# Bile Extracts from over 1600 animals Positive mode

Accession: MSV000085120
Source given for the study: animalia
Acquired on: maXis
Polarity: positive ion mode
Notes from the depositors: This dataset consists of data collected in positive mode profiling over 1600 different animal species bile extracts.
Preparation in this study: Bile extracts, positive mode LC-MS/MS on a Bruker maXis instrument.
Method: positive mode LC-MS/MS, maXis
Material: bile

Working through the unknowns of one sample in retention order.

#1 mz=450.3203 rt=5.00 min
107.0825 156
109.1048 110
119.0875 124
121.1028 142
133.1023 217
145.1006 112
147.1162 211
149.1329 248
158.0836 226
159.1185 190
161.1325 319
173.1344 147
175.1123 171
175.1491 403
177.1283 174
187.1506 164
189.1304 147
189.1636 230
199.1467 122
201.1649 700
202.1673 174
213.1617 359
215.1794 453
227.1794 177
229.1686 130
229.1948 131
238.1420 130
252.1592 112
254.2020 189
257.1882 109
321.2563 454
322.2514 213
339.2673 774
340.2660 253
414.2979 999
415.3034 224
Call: The ion is C26H44NO5+.

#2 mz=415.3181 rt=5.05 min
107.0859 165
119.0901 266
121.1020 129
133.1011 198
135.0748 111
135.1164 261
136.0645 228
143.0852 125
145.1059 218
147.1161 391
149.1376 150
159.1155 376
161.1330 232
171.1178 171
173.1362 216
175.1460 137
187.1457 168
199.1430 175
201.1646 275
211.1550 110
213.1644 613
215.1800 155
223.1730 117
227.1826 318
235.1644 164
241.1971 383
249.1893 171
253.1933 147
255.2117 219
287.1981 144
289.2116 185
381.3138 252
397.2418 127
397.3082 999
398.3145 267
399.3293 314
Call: Best ion formula, uncertain: C27H43O3+.

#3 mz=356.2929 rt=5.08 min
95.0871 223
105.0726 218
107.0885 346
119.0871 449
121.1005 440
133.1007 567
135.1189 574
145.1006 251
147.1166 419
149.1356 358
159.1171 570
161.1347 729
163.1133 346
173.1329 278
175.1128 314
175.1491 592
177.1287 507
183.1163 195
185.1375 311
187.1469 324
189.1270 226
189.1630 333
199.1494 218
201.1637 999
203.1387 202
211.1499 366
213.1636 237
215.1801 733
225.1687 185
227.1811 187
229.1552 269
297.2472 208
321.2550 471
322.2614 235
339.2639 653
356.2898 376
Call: The ion is C24H38NO+. Possibly formed in the source.

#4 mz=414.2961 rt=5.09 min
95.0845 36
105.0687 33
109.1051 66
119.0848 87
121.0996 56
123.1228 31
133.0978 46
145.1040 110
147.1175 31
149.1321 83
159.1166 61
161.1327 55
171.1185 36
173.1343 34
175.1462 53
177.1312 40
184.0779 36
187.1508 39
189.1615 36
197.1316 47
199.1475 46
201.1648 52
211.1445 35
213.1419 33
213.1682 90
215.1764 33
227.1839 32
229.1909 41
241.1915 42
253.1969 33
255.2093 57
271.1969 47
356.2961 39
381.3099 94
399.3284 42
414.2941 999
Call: Fragments with one fitting formula: 161.1327 C12H17+, 159.1166 C12H15+, 149.1321 C11H17+, 147.1175 C11H15+. No confident formula. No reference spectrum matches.

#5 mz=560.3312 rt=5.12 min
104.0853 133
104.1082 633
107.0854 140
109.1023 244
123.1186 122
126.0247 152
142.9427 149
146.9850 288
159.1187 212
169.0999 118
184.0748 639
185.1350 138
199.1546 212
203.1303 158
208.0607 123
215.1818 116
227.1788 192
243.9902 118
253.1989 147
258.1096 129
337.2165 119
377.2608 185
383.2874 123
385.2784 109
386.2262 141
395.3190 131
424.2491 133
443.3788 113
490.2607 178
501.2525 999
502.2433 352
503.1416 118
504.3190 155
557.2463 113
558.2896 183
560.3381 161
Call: Best ion formula, uncertain: C26H52NNaO8P+.

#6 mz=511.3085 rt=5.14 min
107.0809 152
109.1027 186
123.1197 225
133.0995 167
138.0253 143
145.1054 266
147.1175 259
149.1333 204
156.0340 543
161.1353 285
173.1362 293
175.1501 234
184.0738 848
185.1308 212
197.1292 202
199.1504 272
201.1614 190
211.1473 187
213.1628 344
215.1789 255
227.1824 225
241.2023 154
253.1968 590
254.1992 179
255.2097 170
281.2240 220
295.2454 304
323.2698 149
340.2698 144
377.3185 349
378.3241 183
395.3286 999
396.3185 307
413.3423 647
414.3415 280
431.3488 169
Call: Fragments with one fitting formula: 149.1333 C11H17+, 147.1175 C11H15+. No confident formula. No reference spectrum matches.

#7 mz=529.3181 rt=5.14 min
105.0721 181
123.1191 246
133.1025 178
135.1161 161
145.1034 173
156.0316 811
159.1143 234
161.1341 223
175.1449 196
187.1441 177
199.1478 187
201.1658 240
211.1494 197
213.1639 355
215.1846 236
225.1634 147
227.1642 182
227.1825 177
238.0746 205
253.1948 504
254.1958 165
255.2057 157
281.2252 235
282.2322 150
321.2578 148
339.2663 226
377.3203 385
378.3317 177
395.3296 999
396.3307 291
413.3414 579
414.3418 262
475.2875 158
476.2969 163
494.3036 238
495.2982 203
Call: The ion is C28H49O7S+.

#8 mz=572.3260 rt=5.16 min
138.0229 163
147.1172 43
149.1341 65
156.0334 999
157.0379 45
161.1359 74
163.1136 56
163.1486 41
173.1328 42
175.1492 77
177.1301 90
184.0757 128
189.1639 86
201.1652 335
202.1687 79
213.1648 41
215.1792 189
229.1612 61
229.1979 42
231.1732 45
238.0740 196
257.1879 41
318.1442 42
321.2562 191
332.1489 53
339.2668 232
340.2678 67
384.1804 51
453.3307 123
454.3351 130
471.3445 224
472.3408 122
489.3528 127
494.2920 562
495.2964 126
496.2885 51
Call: Best ion formula, uncertain: C29H50NO8S+. A better scan would help confirm this.
Fragment ions: 138.0229 = C3H8NO3S+ | 147.1172 = C11H15+ | 156.0334 = C3H10NO4S+ | 161.1359 = C9H21S+ | 163.1486 = C12H19+ | 173.1328 = C13H17+ | 175.1492 = C13H19+ | 184.0757 = C12H10NO+ | 189.1639 = C14H21+ | 201.1652 = C15H21+ | 213.1648 = C16H21+ | 215.1792 = C16H23+ | 229.1979 = C14H29S+ | 238.0740 = C8H16NO5S+ | 454.3351 = C26H48NO3S+ (loss of C3H2O5)

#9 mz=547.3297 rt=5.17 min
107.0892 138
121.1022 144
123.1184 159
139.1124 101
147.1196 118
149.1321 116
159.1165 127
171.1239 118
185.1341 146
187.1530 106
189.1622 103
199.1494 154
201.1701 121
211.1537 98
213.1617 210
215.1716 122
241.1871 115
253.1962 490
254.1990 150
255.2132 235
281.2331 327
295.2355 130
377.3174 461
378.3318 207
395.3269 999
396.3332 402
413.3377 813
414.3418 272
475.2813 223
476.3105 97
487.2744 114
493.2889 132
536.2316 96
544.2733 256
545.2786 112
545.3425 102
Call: The ion is C28H51O8S+. A better scan would help confirm this. Much of the strong signal is not assigned to this ion.

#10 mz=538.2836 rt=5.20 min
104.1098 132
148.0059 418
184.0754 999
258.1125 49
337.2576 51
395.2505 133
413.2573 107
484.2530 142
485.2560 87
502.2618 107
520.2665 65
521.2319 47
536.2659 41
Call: Neutral losses: 3 H2O to 484.2530. Candidate ion formulas, none certain: C28H44NO7S+, score 0.13. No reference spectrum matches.

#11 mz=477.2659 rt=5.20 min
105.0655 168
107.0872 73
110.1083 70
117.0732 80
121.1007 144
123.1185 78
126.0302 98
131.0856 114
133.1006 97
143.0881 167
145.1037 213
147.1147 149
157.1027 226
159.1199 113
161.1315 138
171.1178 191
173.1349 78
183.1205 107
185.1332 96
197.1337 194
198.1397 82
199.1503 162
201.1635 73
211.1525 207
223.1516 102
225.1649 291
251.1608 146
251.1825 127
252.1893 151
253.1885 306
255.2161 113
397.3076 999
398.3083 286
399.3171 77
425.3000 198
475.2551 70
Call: Best ion formula, uncertain: C27H41O5S+. Another ion of the same compound would help confirm this.

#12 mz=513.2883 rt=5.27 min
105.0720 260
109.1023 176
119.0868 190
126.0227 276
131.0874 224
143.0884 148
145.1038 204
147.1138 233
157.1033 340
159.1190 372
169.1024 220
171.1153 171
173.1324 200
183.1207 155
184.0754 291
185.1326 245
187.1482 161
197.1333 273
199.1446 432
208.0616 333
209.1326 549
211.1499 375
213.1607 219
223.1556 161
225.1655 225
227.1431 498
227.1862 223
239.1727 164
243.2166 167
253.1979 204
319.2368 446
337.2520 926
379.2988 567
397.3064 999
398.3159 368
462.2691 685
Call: Best ion formula, uncertain: C27H45O7S+. A better scan would help confirm this.

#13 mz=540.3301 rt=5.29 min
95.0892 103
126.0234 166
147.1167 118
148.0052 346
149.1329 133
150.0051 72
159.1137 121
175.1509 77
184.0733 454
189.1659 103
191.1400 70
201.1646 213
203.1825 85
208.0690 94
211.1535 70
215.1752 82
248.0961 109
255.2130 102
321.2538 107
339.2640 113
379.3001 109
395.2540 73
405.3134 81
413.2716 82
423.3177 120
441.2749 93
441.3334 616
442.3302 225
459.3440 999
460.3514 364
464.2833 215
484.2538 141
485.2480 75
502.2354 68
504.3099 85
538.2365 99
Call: Fragments with one fitting formula: 149.1329 C11H17+, 147.1167 C11H15+. No confident formula. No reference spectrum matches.

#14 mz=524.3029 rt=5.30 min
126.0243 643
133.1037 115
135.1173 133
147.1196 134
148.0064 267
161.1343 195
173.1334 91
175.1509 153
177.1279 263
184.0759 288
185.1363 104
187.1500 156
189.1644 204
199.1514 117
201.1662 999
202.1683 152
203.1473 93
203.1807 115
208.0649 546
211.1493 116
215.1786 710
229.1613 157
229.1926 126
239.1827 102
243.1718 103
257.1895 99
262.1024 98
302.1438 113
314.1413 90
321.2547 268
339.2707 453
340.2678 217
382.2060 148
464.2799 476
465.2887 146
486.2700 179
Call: The ion is C28H46NO6S+.

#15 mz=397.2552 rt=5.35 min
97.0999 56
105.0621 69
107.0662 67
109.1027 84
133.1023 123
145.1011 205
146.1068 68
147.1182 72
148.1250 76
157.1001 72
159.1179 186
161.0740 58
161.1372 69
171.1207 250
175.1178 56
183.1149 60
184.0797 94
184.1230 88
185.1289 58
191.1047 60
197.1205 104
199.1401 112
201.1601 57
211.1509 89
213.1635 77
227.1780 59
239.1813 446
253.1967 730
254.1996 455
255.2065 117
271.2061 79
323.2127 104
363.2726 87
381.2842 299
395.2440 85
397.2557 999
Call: Fragments with one fitting formula: 159.1179 C12H15+, 147.1182 C11H15+, 145.1011 C11H13+, 133.1023 C10H13+. No confident formula. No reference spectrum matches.

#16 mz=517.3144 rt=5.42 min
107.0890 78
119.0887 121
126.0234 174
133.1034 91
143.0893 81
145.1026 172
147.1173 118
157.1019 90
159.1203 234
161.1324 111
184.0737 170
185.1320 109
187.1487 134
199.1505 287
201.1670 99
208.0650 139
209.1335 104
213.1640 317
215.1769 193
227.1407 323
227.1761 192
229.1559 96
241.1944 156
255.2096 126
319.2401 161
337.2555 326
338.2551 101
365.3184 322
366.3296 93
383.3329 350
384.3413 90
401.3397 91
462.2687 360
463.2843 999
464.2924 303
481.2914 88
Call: Neutral losses: 3 H2O to 463.2843. Fragments with one fitting formula: 161.1324 C12H17+, 157.1019 C12H13+, 147.1173 C11H15+. No confident formula. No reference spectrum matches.
